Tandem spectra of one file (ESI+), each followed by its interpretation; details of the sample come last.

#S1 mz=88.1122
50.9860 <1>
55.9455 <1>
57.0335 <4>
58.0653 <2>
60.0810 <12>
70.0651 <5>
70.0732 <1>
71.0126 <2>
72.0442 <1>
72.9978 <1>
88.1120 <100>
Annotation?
C5H14N+; most likely C5H13N as [M+H]+. No structure assigned. Likely class: Organonitrogen compounds. It comes off at 13.9 min.
Annotated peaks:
58.0653 C3H8N+ loss of C2H6
60.0810 C3H10N+ loss of C2H4
88.1120 C5H14N+ (precursor)
Structure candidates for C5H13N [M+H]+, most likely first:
N-ethylpropan-1-amine, CCCNCC, p=19%
N,N-Diethylmethylamine, CCN(C)CC, p=10%
N-ethylpropan-2-amine, CCNC(C)C, p=4%
Isoamylamine, CC(C)CCN, p=4%
Pentylamine, CCCCCN, p=4%
none of these, p=59%

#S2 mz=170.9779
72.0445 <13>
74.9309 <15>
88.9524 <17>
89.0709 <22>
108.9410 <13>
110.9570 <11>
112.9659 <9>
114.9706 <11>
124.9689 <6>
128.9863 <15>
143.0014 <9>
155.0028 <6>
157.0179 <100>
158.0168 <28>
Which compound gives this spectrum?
Neutral losses: C2H4O2 to 110.9570. It comes off at 13.9 min.

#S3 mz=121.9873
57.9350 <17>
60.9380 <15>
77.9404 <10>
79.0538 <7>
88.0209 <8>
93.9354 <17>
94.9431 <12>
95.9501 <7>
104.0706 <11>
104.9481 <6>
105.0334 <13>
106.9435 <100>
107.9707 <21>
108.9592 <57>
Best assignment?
Likely inorganic or metal-containing ion. It comes off at 13.9 min.

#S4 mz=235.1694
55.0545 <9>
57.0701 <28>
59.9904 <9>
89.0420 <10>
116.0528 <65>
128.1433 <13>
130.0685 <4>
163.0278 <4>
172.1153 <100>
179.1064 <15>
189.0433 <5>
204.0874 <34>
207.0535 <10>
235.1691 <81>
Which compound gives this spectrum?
Tentative composition C15H23O2+. The call may need more than this one scan. Much of the strong signal is not assigned to this ion. It comes off at 13.9 min.

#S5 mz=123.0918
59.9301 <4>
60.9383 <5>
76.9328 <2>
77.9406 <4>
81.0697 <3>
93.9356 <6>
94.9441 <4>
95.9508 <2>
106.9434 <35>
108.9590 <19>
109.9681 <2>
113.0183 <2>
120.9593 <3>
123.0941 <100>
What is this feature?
No annotation. It comes off at 14.0 min.

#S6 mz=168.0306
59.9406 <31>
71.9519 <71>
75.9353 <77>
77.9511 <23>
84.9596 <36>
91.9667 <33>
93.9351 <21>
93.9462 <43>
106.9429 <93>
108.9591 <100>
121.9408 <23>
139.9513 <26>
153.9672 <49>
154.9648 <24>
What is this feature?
Likely inorganic or metal-containing ion. It comes off at 13.9 min.

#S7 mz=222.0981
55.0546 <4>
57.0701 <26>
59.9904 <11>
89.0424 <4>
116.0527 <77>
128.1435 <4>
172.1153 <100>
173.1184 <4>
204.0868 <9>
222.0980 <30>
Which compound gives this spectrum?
[M+H]+ of C9H19NOS2; best candidate, uncertain: hydroxy N,N-dibutylcarbamodithioate, CCCCN(CCCC)C(=S)SO. Likely class: Organonitrogen compounds. It comes off at 14.0 min.
Annotated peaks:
55.0546 C4H7+
57.0701 C4H9+
59.9904 CH2NS+
116.0527 C5H10NS+
128.1435 C8H18N+ loss of CH2OS2
172.1153 C9H18NS+ loss of H2OS
204.0868 C9H18NS2+ loss of H2O
222.0980 C9H20NOS2+ (precursor)
Structure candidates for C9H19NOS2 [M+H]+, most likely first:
hydroxy N,N-dibutylcarbamodithioate, CCCCN(CCCC)C(=S)SO, p=60%
none of these, p=40%

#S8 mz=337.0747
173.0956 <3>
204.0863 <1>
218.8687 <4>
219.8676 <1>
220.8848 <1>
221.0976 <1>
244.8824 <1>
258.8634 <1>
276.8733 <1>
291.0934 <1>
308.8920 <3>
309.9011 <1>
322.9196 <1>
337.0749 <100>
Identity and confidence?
No annotation. It comes off at 13.9 min.

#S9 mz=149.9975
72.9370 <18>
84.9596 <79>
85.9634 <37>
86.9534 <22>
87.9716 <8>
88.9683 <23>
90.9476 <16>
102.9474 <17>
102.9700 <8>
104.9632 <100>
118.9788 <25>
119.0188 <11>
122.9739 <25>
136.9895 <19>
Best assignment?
Likely inorganic or metal-containing ion. It comes off at 13.9 min.

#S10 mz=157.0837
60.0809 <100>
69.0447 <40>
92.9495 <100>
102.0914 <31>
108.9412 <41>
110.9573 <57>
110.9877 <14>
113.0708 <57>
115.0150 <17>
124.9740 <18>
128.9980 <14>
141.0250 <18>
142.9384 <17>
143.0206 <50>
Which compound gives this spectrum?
Unknown. It comes off at 13.9 min.

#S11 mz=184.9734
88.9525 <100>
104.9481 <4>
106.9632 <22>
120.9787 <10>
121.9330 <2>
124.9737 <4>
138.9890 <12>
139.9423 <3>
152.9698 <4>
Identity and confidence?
Likely inorganic or metal-containing ion. It comes off at 13.9 min.

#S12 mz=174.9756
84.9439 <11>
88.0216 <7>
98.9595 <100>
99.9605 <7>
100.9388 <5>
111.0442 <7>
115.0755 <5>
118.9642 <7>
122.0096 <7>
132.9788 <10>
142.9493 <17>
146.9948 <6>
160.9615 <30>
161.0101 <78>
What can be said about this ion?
Likely inorganic or metal-containing ion. It comes off at 13.9 min.

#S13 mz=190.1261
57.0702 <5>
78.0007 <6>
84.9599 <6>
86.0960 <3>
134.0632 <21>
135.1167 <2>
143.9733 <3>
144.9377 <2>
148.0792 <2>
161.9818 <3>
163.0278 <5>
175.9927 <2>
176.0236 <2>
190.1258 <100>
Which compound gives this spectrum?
Tentative composition C9H20NOS+. It comes off at 13.9 min.
Annotated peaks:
57.0702 C4H9+
78.0007 CH4NOS+
86.0960 C5H12N+
134.0632 C5H12NOS+ loss of C4H8
148.0792 C6H14NOS+ loss of C3H6
190.1258 C9H20NOS+ (precursor)

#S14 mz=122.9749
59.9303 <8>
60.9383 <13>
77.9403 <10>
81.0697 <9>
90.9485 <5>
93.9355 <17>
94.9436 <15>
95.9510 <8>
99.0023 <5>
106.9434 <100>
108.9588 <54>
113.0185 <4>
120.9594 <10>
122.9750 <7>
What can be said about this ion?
Likely inorganic or metal-containing ion. It comes off at 13.9 min.

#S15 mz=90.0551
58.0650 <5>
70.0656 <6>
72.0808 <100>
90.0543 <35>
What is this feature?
Tentative composition C3H8NO2+. It comes off at 13.9 min.

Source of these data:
Source given for the study: Mus musculus
Instrument: Q Exactive HF
Study design: Metabolomic profiling of mouse pancreatic islets exposed to inorganic arsenic and its metabolites to find metabolic pathways linked to impaired insulin secretion and diabetes.
Project: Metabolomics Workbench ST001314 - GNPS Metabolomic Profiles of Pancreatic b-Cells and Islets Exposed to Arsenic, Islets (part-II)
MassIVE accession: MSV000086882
